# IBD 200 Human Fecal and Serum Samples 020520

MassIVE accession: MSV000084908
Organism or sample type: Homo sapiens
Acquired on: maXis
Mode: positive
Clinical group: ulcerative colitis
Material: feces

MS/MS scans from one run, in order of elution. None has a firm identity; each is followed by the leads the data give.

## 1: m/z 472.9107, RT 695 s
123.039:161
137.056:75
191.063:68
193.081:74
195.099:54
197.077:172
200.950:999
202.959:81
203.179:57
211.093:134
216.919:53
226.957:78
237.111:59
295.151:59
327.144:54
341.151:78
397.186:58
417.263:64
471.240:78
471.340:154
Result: Reads as inorganic or metal-containing ion. This scan alone may not settle the call.

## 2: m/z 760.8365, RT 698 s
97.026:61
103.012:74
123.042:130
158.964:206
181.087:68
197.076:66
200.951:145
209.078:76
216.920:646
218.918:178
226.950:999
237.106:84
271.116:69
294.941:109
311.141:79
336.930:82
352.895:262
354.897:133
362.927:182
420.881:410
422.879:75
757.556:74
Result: Reads as salt cluster ion (C10H10O20ClNa12+).

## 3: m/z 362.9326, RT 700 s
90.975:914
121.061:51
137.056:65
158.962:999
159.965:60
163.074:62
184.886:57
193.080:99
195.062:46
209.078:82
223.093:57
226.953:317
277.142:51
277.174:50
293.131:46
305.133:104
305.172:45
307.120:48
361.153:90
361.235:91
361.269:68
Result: Reads as inorganic or metal-containing ion.

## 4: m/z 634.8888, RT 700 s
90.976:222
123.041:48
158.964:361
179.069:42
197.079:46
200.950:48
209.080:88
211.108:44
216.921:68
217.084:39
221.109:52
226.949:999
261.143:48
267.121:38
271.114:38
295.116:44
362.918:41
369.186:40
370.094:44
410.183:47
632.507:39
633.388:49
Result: Reads as inorganic or metal-containing ion.

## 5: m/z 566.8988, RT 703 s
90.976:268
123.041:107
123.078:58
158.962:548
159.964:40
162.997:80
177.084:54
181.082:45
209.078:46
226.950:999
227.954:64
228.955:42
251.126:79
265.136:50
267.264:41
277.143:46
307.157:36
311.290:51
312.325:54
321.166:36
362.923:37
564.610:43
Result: Reads as inorganic or metal-containing ion.

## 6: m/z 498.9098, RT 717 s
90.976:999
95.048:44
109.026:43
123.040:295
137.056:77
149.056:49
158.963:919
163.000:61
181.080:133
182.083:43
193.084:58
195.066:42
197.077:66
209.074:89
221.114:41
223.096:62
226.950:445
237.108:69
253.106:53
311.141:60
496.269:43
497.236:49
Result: Reads as inorganic or metal-containing ion. This scan alone may not settle the call.

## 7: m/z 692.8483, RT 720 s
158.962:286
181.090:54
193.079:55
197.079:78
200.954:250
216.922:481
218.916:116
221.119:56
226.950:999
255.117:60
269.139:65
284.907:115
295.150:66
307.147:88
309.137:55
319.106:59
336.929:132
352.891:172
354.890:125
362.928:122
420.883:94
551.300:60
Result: Reads as inorganic or metal-containing ion.

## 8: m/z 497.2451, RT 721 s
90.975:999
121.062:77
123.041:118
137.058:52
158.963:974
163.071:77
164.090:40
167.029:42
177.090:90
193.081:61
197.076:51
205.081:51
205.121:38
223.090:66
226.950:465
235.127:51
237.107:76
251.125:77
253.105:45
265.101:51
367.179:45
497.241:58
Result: Reads as magnesium adduct ion (MgC18H39N3O11+).
